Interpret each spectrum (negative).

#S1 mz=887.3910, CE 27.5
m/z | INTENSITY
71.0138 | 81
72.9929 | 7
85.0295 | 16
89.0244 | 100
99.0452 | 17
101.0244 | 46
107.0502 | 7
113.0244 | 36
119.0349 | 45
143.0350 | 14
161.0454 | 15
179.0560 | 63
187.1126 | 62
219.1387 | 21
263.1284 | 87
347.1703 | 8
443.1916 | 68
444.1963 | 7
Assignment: Tentative composition C42H63O20-.
Assigned peaks: 71.0138 = C3H3O2-; 72.9929 = C2HO3-; 85.0295 = C4H5O2-; 89.0244 = C3H5O3-; 99.0452 = C5H7O2-; 101.0244 = C4H5O3-; 107.0502 = C7H7O-; 113.0244 = C5H5O3-; 119.0349 = C4H7O4-; 143.0350 = C6H7O4-; 161.0454 = C6H9O5-; 179.0560 = C6H11O6-; 187.1126 = C13H15O-; 219.1387 = C14H19O2-

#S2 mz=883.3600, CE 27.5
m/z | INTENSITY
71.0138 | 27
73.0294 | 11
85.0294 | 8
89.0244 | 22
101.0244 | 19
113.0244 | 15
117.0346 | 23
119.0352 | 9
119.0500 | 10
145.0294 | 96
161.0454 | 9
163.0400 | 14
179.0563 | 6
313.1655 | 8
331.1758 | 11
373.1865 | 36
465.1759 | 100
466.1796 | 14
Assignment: The ion is C42H59O20-.
Assigned peaks: 71.0138 = C3H3O2-; 73.0294 = C3H5O2-; 85.0294 = C4H5O2-; 89.0244 = C3H5O3-; 101.0244 = C4H5O3-; 113.0244 = C5H5O3-; 117.0346 = C8H5O-; 119.0352 = C4H7O4-; 119.0500 = C8H7O-; 145.0294 = C9H5O2-; 161.0454 = C6H9O5-; 163.0400 = C9H7O3-; 179.0563 = C6H11O6-; 313.1655 = C16H25O6-; 373.1865 = C18H29O8-

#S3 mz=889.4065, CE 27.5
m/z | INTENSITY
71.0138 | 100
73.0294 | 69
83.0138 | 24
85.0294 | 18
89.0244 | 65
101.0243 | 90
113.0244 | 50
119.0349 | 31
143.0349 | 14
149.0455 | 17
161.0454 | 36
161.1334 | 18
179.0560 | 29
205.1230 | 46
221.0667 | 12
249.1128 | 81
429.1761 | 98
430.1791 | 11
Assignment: Tentative composition C42H65O20-. Likely class: Steroids and steroid derivatives.
Assigned peaks: 71.0138 = C3H3O2-; 73.0294 = C3H5O2-; 83.0138 = C4H3O2-; 85.0294 = C4H5O2-; 89.0244 = C3H5O3-; 101.0243 = C4H5O3-; 113.0244 = C5H5O3-; 119.0349 = C4H7O4-; 143.0349 = C6H7O4-; 149.0455 = C5H9O5-; 161.0454 = C6H9O5-; 161.1334 = C12H17-; 179.0560 = C6H11O6-; 205.1230 = C13H17O2-; 221.0667 = C8H13O7-; 249.1128 = C14H17O4-

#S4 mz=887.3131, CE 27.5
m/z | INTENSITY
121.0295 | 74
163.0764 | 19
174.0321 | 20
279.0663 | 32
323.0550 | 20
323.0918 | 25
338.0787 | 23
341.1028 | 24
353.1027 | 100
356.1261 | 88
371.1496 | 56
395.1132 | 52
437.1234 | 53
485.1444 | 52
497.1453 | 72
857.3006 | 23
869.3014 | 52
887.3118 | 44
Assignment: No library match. No confident formula.

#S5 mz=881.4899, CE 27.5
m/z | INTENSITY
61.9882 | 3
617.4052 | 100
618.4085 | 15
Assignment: The ion is C46H73O16-.

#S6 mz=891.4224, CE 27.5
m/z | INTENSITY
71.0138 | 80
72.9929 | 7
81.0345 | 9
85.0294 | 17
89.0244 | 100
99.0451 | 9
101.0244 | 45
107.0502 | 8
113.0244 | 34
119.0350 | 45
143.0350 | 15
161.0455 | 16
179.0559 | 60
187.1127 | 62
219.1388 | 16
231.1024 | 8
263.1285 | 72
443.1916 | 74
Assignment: Tentative composition C42H67O20-.
Assigned peaks: 71.0138 = C3H3O2-; 72.9929 = C2HO3-; 81.0345 = C5H5O-; 85.0294 = C4H5O2-; 89.0244 = C3H5O3-; 99.0451 = C5H7O2-; 101.0244 = C4H5O3-; 107.0502 = C7H7O-; 113.0244 = C5H5O3-; 119.0350 = C4H7O4-; 143.0350 = C6H7O4-; 161.0455 = C6H9O5-; 179.0559 = C6H11O6-; 187.1127 = C13H15O-; 219.1388 = C14H19O2-; 231.1024 = C14H15O3-; 263.1285 = C15H19O4-

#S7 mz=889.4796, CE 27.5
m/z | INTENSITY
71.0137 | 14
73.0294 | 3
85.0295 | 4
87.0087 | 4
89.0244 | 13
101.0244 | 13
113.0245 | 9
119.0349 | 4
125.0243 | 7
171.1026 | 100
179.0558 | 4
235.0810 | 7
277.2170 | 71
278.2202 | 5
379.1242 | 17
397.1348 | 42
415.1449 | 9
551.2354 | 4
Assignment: Tentative composition C44H73O18-.
Assigned peaks: 71.0137 = C3H3O2-; 85.0295 = C4H5O2-; 89.0244 = C3H5O3-; 101.0244 = C4H5O3-; 113.0245 = C5H5O3-; 119.0349 = C4H7O4-; 125.0243 = C6H5O3-; 171.1026 = C9H15O3-; 277.2170 = C18H29O2-; 379.1242 = C15H23O11-; 397.1348 = C15H25O12-; 551.2354 = C24H39O14-

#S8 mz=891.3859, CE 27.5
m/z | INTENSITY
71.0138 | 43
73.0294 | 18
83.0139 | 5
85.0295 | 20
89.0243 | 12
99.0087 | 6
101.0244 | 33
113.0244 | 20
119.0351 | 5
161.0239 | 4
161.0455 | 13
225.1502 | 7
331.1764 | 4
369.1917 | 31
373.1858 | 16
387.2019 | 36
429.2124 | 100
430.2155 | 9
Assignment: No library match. No confident formula. Low-mass fragments fit 113.0244 C5H5O3-, 101.0244 C4H5O3-, 99.0087 C4H3O3-, 89.0243 C3H5O3-, 85.0295 C4H5O2-, 83.0139 C4H3O2-, 73.0294 C3H5O2-, 71.0138 C3H3O2-.

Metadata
Study organism: Forsythia viridissima
MS platform: Q Exactive
Dataset: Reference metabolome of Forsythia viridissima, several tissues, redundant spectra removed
